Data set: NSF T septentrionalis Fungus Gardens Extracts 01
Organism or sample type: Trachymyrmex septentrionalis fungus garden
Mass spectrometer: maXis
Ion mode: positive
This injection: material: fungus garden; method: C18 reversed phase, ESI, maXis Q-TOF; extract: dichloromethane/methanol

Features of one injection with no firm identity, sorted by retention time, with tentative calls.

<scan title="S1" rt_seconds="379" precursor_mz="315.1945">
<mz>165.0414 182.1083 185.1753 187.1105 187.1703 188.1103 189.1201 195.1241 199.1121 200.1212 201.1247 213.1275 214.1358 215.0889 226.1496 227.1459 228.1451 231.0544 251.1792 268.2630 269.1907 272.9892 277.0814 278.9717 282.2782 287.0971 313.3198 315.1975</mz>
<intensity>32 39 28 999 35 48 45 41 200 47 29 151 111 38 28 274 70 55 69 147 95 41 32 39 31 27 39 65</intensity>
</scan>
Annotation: Composition C20H27O3+; not identified further.

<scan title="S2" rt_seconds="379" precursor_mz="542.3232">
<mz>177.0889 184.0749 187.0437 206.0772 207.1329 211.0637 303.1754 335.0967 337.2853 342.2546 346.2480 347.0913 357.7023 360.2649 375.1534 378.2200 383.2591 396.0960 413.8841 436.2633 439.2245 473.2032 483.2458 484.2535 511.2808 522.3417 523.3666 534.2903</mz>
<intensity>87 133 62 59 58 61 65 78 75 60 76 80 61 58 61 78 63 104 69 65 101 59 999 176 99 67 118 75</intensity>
<label>"C9H14NaO2+" "C12H10NO+" "" "" "" "" "" "" "" "" "C16H38NNaO3P+" "" "" "" "C15H29NaO7P+" "" "C25H35O3+" "" "" "" "" "" "C23H41NaO7P+ (C3H9N lost)" "" "C25H45NaO7P+ (CH5N lost)" "" "" ""</label>
</scan>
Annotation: Ion C26H50NNaO7P+, likely [M+Na]+ of C26H50NO7P; structure open. Likely class: Glycerophospholipids. This scan alone may not settle the call.

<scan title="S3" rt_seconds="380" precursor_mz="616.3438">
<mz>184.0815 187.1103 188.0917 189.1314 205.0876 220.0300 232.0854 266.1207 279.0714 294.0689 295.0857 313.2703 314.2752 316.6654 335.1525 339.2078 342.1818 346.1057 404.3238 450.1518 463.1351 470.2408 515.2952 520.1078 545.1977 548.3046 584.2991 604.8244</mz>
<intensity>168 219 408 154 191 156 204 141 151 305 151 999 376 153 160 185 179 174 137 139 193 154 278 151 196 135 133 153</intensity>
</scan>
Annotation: Best ion formula, uncertain: C27H55NO12P+. This scan alone may not settle the call.

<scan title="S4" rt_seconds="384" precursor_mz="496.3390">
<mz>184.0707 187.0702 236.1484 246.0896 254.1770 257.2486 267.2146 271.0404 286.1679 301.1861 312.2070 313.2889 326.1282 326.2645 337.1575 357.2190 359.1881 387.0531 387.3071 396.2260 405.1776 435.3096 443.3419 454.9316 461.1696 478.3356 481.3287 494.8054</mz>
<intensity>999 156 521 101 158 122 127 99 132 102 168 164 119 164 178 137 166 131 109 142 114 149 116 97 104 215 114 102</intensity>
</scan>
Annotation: Best ion formula, uncertain: C24H51NO7P+.

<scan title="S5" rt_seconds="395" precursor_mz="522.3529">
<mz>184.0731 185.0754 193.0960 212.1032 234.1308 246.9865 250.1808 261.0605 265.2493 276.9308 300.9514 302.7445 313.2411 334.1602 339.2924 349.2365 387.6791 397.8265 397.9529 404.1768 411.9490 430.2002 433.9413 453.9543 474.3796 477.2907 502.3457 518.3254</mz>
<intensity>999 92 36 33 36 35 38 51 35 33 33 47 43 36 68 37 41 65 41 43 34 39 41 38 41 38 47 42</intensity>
<label>"C5H15NO4P+" "" "" "" "" "" "" "" "" "" "" "" "" "" "" "" "" "" "" "" "" "" "" "" "" "" "" ""</label>
</scan>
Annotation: Best ion formula, uncertain: C26H53NO7P+.

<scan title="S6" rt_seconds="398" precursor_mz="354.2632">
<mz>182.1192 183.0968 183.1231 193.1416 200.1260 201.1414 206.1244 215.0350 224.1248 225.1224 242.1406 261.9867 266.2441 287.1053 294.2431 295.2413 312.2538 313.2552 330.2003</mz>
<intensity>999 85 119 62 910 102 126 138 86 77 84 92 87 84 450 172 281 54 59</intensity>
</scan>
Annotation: Best ion formula, uncertain: C20H36NO4+. This scan alone may not settle the call.

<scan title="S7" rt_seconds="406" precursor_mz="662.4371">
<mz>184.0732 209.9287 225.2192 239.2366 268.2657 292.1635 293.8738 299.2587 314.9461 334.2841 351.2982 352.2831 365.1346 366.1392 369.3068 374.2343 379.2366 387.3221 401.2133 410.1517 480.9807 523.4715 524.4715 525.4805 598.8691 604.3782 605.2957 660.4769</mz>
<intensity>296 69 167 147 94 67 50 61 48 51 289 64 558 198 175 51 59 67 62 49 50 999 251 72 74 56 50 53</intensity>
<label>"C5H15NO4P+" "" "" "C16H31O+" "" "" "" "C18H35O3+" "" "" "" "C21H38NO3+" "C15H26O8P+" "" "" "" "" "" "" "" "" "C33H63O4+" "" "" "" "" "" ""</label>
</scan>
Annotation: Best ion formula, uncertain: C34H65NO9P+. This scan alone may not settle the call.

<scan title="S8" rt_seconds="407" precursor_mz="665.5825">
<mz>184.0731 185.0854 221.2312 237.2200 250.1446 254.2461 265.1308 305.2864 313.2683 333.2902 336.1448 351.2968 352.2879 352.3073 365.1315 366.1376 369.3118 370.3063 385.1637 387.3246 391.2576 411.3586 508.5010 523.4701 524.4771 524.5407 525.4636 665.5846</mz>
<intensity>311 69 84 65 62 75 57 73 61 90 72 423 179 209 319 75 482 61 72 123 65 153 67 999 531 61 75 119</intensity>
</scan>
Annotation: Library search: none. Formula candidates: C40H77N2O5+, score 0.74. If C40H77N2O5+: peaks explained: 525.4636 C31H61N2O4+, 524.5407 C34H70NO2+, 523.4701 C33H63O4+, 411.3586 C24H47N2O3+, 369.3118 C21H41N2O3+, 333.2902 C21H37N2O+, 250.1446 C14H20NO3+, 237.2200 C16H29O+.

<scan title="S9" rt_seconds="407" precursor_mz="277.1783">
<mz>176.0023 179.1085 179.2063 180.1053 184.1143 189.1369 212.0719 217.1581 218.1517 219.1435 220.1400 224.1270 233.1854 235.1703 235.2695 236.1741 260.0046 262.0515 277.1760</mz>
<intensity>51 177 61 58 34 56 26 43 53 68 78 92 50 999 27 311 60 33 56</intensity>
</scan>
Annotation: Best ion formula, uncertain: C17H25O3+. This scan alone may not settle the call.

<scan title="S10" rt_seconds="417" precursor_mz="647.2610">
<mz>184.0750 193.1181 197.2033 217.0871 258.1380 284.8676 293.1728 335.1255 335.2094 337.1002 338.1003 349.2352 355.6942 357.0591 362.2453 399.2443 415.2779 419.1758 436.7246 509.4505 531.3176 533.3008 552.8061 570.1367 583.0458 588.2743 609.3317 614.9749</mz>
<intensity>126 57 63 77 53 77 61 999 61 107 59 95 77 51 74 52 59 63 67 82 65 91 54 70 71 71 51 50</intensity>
<label>"" "" "" "" "" "" "C15H26NaO4+" "C19H20NaO4+" "" "" "" "" "" "" "" "" "" "" "" "" "" "" "" "" "" "" "" ""</label>
</scan>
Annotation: Best ion formula, uncertain: C38H40NaO8+.

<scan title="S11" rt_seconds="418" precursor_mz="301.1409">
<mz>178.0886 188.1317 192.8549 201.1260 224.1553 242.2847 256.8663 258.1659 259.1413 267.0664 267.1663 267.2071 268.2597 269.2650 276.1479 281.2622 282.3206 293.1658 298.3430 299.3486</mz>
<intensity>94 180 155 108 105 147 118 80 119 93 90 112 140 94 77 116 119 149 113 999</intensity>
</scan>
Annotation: Best ion formula, uncertain: C16H22NaO4+. This scan alone may not settle the call. Much of the strong signal is not assigned to this ion.

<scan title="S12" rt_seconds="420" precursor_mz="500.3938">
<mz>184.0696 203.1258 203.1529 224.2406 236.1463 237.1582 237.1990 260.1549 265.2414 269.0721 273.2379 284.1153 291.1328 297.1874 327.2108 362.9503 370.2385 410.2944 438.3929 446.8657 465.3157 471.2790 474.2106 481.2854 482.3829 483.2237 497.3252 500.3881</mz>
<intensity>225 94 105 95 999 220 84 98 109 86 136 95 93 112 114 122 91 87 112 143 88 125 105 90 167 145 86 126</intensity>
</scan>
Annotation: Best ion formula, uncertain: C28H54NO6+. Much of the strong signal is not assigned to this ion.

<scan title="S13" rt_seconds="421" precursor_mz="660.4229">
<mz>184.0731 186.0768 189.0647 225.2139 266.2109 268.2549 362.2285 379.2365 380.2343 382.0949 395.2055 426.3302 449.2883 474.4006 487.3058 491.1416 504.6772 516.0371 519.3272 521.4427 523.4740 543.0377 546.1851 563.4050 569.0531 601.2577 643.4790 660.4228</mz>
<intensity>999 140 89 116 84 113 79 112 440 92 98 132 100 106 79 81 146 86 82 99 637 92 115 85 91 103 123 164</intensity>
<label>"C5H15NO4P+" "" "" "" "C16H28NO2+" "" "" "C21H33NO5+•" "C21H35NO3P+" "" "" "" "C26H41O6+" "" "" "" "" "" "" "" "C33H63O4+" "" "" "C30H60O7P+ (C4H3NO2 lost)" "" "" "" "C34H63NO9P+ precursor"</label>
</scan>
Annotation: Best ion formula, uncertain: C34H63NO9P+.

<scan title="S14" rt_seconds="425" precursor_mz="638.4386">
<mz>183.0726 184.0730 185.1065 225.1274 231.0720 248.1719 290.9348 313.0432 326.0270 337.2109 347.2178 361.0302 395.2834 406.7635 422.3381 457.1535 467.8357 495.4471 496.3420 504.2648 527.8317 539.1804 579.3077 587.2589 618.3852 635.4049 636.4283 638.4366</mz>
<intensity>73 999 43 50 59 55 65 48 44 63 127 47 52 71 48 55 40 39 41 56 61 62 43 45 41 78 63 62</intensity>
<label>"" "C5H15NO4P+" "" "C16H17O+" "" "" "" "" "" "" "" "" "" "" "C22H49NO4P+" "" "" "" "" "" "" "" "" "" "" "" "" "C32H65NO9P+ precursor"</label>
</scan>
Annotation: Tentatively the lipid PS O-26:0 (C32H64NO9P, [M+H]+).

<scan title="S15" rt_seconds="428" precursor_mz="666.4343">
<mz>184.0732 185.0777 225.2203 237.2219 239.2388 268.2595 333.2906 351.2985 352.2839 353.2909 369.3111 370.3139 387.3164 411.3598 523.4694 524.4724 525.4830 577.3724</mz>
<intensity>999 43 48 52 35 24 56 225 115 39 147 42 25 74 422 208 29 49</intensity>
<label>"C5H15NO4P+" "" "C15H29O+" "C16H29O+" "" "" "" "" "C21H38NO3+" "" "" "" "" "" "" "" "" ""</label>
</scan>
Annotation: Ion C33H65NO10P+, likely [M+H]+ of C33H64NO10P; structure open. Likely class: Glycerophospholipids.

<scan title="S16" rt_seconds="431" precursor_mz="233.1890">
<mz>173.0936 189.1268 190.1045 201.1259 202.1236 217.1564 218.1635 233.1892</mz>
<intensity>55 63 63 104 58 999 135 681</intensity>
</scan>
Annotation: Composition C16H25O+; not identified further. This scan alone may not settle the call. Much of the strong signal is not assigned to this ion.

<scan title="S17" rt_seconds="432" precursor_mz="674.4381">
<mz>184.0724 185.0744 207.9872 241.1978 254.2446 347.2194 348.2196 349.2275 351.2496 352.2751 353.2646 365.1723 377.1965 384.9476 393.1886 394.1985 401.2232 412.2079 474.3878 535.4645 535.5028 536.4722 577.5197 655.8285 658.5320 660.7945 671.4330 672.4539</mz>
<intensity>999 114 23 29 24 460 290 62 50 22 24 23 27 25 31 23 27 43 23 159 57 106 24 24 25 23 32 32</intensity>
<label>"C5H15NO4P+" "" "" "" "" "" "" "" "" "" "" "" "" "" "" "" "" "C17H35NO8P+" "" "" "" "" "" "" "" "" "" ""</label>
</scan>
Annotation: Likely the lipid PS 29:1 (C35H66NO10P, [M+H-H2O]+).

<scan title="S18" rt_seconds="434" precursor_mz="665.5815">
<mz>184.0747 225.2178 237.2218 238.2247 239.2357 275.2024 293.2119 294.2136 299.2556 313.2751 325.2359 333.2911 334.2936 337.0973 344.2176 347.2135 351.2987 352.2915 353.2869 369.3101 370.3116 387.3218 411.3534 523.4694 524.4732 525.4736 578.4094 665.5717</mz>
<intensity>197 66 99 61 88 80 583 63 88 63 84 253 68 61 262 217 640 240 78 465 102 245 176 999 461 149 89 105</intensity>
<label>"C12H10NO+" "" "C16H29O+" "" "C16H31O+" "" "C18H29O3+" "" "" "" "C19H33O4+" "C21H37N2O+" "" "" "" "" "C21H39N2O2+" "" "" "C21H41N2O3+" "" "C21H43N2O4+" "" "C33H63O4+" "" "" "" ""</label>
</scan>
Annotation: Ion C40H77N2O5+, likely [M+H]+ of C40H76N2O5; structure open.
Possible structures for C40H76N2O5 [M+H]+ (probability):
  CCCCCCCCCCCCCC(CC(=O)NC(CCCN)C(=O)O)OC(=O)CCCCCCCCCC1CC1CCCCCC, p=0.25
  CCCCCCCCCC=CCCCCCCCC(=O)OC(CCCCCCCC)CCCCCCC(=O)NC(CCCN)C(=O)O, p=0.24
  none of these, p=0.51

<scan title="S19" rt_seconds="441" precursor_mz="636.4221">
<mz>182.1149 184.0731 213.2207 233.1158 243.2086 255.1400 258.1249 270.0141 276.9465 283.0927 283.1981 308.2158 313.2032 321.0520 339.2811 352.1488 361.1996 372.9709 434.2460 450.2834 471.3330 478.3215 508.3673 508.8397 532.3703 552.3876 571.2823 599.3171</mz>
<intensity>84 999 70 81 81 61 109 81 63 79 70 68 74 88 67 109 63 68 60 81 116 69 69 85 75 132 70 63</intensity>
<label>"" "C5H15NO4P+" "C14H29O+" "" "" "" "C12H21NO3P+" "" "" "C10H20O7P+" "" "" "" "" "" "" "C14H34O8P+" "" "" "" "" "" "" "" "" "" "" ""</label>
</scan>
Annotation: Best ion formula, uncertain: C32H63NO9P+.
